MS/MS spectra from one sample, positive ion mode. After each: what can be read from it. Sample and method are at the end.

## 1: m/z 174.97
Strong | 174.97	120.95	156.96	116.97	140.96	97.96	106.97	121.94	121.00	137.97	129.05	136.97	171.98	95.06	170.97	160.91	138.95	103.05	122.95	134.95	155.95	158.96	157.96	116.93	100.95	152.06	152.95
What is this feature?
Reads as inorganic or metal-containing ion. Retention 321 s.

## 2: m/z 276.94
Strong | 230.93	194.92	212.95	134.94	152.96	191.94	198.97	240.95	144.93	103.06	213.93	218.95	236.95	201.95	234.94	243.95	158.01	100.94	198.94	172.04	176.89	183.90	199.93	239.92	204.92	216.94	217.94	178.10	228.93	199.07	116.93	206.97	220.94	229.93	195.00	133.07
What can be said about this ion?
Reads as inorganic or metal-containing ion. Retention 323 s.

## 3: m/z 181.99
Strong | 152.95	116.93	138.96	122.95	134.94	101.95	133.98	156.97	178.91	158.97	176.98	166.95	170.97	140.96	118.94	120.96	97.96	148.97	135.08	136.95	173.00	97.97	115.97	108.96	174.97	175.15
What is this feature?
Reads as inorganic or metal-containing ion. Retention 324 s.

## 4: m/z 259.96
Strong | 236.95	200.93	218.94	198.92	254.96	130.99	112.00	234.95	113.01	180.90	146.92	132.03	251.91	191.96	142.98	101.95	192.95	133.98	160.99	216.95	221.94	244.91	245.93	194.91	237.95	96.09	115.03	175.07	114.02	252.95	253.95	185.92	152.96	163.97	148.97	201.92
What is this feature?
Reads as inorganic or metal-containing ion. Retention 324 s.

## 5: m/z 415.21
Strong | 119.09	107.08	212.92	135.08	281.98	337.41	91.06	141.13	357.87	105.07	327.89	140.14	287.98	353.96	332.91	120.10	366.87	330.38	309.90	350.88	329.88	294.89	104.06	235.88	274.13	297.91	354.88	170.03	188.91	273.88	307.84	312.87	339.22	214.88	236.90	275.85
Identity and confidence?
Tentative composition C24H31O6+. This scan alone may not settle the call. Retention 328 s.

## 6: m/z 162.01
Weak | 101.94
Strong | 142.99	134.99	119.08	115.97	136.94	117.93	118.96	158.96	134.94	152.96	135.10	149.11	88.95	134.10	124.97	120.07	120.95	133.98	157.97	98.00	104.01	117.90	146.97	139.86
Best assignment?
Reads as inorganic or metal-containing ion. Retention 333 s.

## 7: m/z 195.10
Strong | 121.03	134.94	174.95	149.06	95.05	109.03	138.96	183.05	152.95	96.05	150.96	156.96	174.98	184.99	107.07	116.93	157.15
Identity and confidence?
Tentative composition C11H15O3+. This scan alone may not settle the call. Retention 335 s.

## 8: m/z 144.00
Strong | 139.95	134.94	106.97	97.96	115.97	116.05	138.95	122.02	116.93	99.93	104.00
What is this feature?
Reads as inorganic or metal-containing ion. Retention 343 s.

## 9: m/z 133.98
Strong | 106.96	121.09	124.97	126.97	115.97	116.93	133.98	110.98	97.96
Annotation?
Reads as inorganic or metal-containing ion. Retention 343 s.

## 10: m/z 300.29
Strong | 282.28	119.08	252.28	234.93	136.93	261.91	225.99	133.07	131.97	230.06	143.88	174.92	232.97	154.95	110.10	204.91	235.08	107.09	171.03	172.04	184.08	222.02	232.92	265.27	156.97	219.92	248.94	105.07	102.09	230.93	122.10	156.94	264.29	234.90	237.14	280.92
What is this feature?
Tentative composition C18H38NO2+. Retention 352 s.

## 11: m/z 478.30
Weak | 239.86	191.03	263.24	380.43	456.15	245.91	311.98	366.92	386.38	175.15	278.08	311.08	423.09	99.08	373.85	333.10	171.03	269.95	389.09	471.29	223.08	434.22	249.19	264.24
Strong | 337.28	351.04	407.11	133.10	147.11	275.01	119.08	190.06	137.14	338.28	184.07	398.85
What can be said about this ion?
Tentative composition C23H45NO7P+. This scan alone may not settle the call. Retention 356 s.

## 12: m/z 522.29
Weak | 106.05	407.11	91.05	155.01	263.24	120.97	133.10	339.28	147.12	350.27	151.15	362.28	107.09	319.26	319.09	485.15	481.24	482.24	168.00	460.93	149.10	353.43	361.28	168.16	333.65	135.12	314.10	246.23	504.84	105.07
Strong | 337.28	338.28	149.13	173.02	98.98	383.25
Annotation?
Tentative composition C24H45NO9P+. Retention 357 s.

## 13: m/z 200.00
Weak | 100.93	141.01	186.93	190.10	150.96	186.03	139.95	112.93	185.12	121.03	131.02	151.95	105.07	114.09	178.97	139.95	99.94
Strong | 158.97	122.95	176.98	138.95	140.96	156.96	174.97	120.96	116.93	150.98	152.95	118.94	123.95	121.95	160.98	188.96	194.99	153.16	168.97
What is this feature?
Reads as inorganic or metal-containing ion. Retention 357 s.

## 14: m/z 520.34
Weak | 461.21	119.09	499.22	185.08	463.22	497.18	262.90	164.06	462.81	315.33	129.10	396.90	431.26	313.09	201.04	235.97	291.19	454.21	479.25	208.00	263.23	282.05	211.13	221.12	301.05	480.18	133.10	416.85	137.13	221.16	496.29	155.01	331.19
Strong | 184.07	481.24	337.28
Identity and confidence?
A weak lead: LPC 18:2, C26H50NO7P, [M+H]+. This scan alone may not settle the call. Retention 362 s.

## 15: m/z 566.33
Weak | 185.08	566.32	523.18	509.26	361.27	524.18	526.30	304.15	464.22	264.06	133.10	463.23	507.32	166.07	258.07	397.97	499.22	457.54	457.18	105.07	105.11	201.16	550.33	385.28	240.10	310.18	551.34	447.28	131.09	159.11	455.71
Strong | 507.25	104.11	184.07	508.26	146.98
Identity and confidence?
Composition C28H50NNaO7P+; not identified further. Retention 366 s.

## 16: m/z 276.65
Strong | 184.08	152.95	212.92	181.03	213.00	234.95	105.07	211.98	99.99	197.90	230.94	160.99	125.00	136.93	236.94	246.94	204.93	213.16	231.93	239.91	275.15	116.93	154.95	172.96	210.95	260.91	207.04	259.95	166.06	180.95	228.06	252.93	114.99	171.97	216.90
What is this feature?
Reads as inorganic or metal-containing ion. Retention 370 s.

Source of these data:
Sample origin: Homo sapiens
Mass spectrometer: maXis
Extract: ethyl acetate then methanol
Clinical group: cystic fibrosis
Method: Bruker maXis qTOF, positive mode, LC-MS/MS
Material: sputum
Dataset: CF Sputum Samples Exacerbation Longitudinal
Tags: cystic fibrosis, sputum
